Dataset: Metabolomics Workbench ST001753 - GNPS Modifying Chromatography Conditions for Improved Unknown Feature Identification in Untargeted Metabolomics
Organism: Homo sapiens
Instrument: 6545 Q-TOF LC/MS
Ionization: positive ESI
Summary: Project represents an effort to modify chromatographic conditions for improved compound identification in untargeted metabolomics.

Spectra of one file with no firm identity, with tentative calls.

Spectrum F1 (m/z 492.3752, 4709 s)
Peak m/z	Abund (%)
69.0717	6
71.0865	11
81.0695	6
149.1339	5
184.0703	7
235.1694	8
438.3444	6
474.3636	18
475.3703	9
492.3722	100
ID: Mass differences fit H2O to 474.3636. By mass alone: 81.0695 C6H9+.

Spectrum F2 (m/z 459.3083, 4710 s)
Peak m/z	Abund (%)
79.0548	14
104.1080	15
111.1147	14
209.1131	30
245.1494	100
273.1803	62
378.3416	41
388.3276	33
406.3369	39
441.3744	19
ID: Unassigned.

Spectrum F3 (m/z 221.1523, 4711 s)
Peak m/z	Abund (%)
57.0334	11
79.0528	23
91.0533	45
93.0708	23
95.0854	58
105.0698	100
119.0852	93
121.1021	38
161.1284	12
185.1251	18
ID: By mass alone: 119.0852 C9H11+, 105.0698 C8H9+, 95.0854 C7H11+, 57.0334 C3H5O+.
